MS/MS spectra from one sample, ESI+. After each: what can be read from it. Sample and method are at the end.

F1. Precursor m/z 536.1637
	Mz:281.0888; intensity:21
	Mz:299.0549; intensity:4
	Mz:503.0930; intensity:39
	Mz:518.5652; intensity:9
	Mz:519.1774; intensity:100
Reads as siloxane background ion. A better scan would help confirm this. Estimated probability 0.93. Retention time: 1122 s.

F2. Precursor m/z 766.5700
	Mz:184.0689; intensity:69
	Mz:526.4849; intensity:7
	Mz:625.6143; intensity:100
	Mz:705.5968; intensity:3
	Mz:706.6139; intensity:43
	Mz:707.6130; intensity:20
Tentative composition C44H81NO7P+. A better scan would help confirm this. Retention time: 1197 s.

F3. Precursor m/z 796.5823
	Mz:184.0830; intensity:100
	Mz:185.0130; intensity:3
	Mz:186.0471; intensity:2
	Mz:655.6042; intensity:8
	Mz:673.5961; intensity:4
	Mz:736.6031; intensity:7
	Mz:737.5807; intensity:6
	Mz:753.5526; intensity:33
Tentative composition C45H83NO8P+. A better scan would help confirm this. Retention time: 1194 s.

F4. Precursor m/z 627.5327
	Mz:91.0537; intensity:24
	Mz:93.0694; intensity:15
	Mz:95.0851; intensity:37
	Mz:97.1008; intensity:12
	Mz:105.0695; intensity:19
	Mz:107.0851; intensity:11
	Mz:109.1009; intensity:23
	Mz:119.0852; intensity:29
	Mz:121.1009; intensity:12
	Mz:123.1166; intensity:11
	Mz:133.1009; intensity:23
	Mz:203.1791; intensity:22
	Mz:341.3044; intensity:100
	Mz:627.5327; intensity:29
Tentative composition C41H71O4+. Retention time: 1041 s.
Peaks:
  91.0537 = C7H7+
  93.0694 = C7H9+
  95.0851 = C7H11+
  97.1008 = C7H13+
  105.0695 = C8H9+
  107.0851 = C8H11+
  109.1009 = C8H13+
  119.0852 = C9H11+
  121.1009 = C9H13+
  123.1166 = C9H15+
  133.1009 = C10H13+
  203.1791 = C15H23+
  341.3044 = C21H41O3+
  627.5327 = precursor

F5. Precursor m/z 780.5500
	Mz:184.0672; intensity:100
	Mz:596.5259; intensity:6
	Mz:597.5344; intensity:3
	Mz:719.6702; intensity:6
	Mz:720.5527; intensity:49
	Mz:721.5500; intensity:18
Tentative composition C44H79NO8P+. Some main peaks are unassigned, so the spectrum may be mixed. Retention time: 1059 s.

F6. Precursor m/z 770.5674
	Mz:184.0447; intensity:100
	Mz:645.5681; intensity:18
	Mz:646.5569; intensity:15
Tentative composition C43H81NO8P+. Retention time: 1092 s.

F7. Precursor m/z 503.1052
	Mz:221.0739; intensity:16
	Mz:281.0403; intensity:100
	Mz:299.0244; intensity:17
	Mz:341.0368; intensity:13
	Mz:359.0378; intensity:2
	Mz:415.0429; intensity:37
Reads as siloxane background ion. A better scan would help confirm this. Estimated probability 0.93. Retention time: 1128 s.

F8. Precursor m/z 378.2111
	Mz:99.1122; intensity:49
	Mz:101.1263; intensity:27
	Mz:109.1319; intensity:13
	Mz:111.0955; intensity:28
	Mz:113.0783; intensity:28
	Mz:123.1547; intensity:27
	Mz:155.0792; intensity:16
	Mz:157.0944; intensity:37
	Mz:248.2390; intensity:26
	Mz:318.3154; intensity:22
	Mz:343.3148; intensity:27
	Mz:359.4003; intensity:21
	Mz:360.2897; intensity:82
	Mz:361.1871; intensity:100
Tentative composition C17H32NO8+. A better scan would help confirm this. Retention time: 1052 s.

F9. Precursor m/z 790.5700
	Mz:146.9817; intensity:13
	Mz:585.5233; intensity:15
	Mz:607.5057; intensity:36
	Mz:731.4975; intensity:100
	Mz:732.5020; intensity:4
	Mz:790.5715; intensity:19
C44H82NNaO7P+; most likely C44H82NO7P as [M+Na]+. No structure assigned. Estimated probability 0.77. Retention time: 1200 s.
Peaks:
  146.9817 = C2H5NaO4P+
  585.5233 = C39H69O3+
  731.4975 = C41H73NaO7P+
  790.5715 = precursor

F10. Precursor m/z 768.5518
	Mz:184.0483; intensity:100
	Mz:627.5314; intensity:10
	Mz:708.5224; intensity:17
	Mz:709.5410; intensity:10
Tentatively the lipid PE 38:4 (C43H78NO8P, [M+H]+). A better scan would help confirm this. Estimated probability 0.67. Retention time: 1073 s.
Peaks:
  627.5314 = C41H71O4+
  709.5410 = C41H76NO6P+•

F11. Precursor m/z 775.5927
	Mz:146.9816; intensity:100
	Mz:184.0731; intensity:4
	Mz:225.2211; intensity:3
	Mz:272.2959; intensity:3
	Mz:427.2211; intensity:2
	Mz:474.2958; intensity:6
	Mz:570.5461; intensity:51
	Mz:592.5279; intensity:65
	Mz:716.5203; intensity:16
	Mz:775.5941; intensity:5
Tentative composition C42H84N2O8P+. A better scan would help confirm this. Estimated probability 0.75. Retention time: 1167 s.
Peaks:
  474.2958 = C24H45NO6P+
  570.5461 = C35H72NO4+
  592.5279 = C37H70NO4+
  716.5203 = C39H75NO8P+
  775.5941 = precursor

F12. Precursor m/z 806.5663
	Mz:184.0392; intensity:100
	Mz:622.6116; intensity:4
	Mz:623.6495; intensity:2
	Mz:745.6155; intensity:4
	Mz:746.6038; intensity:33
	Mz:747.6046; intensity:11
Probably PC 38:6, C46H80NO8P, as [M+H]+. Estimated probability 0.83. Retention time: 1118 s.
Peaks:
  184.0392 = C11H6NO2+

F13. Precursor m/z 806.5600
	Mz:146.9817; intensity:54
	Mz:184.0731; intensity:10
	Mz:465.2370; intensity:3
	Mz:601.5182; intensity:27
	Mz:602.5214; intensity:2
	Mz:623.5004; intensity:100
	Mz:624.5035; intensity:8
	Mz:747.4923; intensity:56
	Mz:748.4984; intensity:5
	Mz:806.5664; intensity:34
Tentative composition C44H82NNaO8P+. Estimated probability 0.74. Retention time: 1153 s.
Peaks:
  146.9817 = C2H5NaO4P+
  601.5182 = C39H69O4+
  747.4923 = C41H73NaO8P+
  806.5664 = precursor

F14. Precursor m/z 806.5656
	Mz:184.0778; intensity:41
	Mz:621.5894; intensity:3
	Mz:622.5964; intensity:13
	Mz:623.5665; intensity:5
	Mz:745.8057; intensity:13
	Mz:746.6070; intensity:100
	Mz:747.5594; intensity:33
Tentative composition C46H81NO8P+. Some main peaks are unassigned, so the spectrum may be mixed. Retention time: 1063 s.

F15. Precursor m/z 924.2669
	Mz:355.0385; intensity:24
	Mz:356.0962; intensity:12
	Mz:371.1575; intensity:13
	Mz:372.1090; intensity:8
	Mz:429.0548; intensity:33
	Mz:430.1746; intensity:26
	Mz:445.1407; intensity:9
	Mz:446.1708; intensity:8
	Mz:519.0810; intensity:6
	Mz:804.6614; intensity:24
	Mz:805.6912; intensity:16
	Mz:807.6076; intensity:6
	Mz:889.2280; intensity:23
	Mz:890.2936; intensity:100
Reads as siloxane background ion. A better scan would help confirm this. Estimated probability 0.93. Retention time: 1064 s.

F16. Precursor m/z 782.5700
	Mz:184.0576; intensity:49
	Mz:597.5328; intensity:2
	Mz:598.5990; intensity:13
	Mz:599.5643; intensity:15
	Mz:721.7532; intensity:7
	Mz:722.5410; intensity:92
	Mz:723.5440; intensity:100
Tentative composition C44H81NO8P+. A better scan would help confirm this. Some main peaks are unassigned, so the spectrum may be mixed. Retention time: 1145 s.

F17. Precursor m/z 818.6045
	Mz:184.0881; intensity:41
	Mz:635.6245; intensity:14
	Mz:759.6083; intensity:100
Tentative composition C48H85NO7P+. A better scan would help confirm this. Retention time: 1188 s.

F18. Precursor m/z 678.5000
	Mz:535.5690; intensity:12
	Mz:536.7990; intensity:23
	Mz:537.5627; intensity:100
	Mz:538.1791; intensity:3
Reads as inorganic or metal-containing ion. Estimated probability 0.80. Retention time: 1089 s.

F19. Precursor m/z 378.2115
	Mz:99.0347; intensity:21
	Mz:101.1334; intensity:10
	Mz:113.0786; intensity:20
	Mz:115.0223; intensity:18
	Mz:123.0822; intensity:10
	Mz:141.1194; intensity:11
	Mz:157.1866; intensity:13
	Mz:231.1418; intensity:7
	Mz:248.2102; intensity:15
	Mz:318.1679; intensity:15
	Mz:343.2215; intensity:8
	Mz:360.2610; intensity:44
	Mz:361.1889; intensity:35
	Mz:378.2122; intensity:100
Tentative composition C17H32NO8+. A better scan would help confirm this. Retention time: 1074 s.

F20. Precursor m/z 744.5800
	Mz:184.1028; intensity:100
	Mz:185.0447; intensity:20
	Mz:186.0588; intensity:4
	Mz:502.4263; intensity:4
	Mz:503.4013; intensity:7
Tentative composition C42H81NO7P+. What was isolated is the M+2 isotope of that ion. Retention time: 1200 s.

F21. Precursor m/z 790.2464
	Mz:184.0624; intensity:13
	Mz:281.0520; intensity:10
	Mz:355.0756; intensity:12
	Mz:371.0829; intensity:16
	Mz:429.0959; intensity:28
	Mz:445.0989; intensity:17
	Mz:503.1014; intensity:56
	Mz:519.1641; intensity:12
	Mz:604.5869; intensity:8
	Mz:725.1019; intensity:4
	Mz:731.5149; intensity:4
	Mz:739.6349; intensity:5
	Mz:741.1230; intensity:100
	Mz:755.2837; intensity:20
Reads as siloxane background ion. A better scan would help confirm this. Estimated probability 0.93. Retention time: 1033 s.

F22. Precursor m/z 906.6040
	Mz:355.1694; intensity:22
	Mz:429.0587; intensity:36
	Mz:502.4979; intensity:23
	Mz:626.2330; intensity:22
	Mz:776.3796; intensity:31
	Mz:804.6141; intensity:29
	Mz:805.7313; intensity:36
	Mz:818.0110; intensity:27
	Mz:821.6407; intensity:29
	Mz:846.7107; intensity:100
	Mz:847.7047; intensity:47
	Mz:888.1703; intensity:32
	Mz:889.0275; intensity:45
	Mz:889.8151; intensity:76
Tentative composition C47H89NO13P+. Some main peaks are unassigned, so the spectrum may be mixed. Retention time: 1071 s.

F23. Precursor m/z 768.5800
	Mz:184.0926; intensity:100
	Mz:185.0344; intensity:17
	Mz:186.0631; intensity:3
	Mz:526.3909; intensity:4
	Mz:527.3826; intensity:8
Tentative composition C44H81NO7P+. What was isolated is the M+2 isotope of that ion. Retention time: 1181 s.

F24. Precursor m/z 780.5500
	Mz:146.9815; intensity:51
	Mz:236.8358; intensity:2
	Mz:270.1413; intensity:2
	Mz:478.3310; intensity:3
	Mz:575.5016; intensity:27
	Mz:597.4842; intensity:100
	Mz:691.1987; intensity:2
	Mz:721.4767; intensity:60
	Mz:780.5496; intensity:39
C42H80NNaO8P+; most likely C42H80NO8P as [M+Na]+. No structure assigned. Likely class: Glycerophospholipids. Estimated probability 0.82. Retention time: 1138 s.
Peaks:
  146.9815 = C2H5NaO4P+
  721.4767 = C39H71NaO8P+
  780.5496 = precursor

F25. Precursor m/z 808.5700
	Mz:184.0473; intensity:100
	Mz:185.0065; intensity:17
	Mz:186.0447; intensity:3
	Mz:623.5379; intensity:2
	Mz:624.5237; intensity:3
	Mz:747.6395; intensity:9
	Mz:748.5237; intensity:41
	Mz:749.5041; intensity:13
Tentative composition C46H81NO8P+. What was isolated is the M+2 isotope of that ion. Retention time: 1067 s.

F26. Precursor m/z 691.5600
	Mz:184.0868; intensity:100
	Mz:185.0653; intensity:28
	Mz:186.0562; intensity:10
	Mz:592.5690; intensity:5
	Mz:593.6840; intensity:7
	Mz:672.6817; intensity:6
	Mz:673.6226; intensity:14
Reads as inorganic or metal-containing ion. A better scan would help confirm this. Estimated probability 0.76. Retention time: 1031 s.

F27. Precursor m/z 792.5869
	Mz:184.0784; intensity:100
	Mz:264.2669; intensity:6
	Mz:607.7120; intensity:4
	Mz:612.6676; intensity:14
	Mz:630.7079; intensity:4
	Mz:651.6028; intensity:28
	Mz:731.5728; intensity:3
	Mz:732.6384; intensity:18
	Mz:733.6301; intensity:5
Tentative composition C46H83NO7P+. Some main peaks are unassigned, so the spectrum may be mixed. Retention time: 1182 s.

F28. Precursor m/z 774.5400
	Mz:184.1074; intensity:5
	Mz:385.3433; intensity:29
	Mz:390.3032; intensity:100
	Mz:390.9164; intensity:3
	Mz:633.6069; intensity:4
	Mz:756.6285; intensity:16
Tentative composition C45H77NO7P+. A better scan would help confirm this. Estimated probability 0.80. Retention time: 1195 s.

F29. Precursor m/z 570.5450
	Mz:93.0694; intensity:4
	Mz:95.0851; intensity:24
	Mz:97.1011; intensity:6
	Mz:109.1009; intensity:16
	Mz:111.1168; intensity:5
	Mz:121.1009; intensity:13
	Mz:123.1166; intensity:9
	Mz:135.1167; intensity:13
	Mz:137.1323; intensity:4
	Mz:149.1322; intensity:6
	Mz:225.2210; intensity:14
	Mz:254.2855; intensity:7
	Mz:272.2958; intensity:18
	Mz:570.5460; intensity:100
Small ions: 149.1322 C11H17+, 137.1323 C10H17+, 135.1167 C10H15+, 123.1166 C9H15+, 121.1009 C9H13+, 111.1168 C8H15+, 109.1009 C8H13+, 97.1011 C7H13+, 95.0851 C7H11+, 93.0694 C7H9+. Retention time: 1197 s.

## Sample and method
Source: Homo sapiens
MS platform: LTQ Velos ETD
Study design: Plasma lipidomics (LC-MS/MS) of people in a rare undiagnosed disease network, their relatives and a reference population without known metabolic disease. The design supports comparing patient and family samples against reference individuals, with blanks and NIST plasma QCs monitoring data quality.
Method: LC-MS/MS lipidomics positive mode
Clinical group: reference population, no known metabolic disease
Material: blood plasma
Data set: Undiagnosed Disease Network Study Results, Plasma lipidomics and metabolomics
